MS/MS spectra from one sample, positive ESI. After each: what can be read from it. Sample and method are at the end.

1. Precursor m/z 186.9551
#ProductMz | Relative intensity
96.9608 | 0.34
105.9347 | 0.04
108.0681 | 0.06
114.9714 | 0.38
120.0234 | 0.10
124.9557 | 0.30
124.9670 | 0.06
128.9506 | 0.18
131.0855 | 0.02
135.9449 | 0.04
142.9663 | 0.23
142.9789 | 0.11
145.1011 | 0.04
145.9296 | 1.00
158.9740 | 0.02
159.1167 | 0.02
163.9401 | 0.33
Reads as inorganic or metal-containing ion. Confidence 0.80. Elutes at 3.7 min.

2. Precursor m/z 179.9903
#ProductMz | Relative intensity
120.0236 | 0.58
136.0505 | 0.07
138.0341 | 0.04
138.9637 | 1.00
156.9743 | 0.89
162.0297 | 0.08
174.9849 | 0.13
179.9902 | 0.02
Reads as inorganic or metal-containing ion. Confidence 0.80. Elutes at 6.2 min.

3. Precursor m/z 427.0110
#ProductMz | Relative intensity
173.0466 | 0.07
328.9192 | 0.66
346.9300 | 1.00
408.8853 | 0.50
Reads as inorganic or metal-containing ion. Confidence 0.80. Elutes at 5.7 min.

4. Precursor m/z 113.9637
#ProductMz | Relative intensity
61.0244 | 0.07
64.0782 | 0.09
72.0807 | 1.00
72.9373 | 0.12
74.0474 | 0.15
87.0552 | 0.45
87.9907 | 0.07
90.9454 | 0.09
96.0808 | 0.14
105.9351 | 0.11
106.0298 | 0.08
Unknown. Elutes at 2.5 min.

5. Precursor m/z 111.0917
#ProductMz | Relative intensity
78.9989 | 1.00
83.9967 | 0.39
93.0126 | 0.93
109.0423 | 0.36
Best ion formula, uncertain: C6H11N2+. Much of the strong signal is not assigned to this ion. Elutes at 6.0 min.

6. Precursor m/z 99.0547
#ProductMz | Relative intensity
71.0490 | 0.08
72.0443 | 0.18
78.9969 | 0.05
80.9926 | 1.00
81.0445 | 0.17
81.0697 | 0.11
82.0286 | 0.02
Ion C4H7N2O+, likely [M+H]+ of C4H6N2O; structure open. Much of the strong signal is not assigned to this ion. Elutes at 4.6 min.

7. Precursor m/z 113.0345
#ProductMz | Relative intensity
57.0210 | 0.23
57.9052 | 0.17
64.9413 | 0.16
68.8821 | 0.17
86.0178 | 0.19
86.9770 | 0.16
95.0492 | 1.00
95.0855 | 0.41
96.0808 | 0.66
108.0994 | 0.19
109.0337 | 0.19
Ion C4H5N2O2+, likely [M+H]+ of C4H4N2O2; structure open. Much of the strong signal is not assigned to this ion. Elutes at 2.3 min.

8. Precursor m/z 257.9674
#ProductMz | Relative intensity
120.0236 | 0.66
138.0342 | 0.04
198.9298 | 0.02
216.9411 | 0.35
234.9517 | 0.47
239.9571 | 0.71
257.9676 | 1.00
Reads as inorganic or metal-containing ion. Confidence 0.80. Elutes at 6.2 min.

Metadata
Source given for the study: environmental samples
Instrument: LTQ Orbitrap Velos Pro
Study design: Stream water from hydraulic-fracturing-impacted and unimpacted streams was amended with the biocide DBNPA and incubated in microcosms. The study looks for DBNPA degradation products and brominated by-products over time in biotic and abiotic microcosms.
Sample: material: stream water; time: day 21; health: hydraulic fracturing impacted; setting: Alex Branch stream; treatment: DBNPA biocide; microcosm type: biotic
Study: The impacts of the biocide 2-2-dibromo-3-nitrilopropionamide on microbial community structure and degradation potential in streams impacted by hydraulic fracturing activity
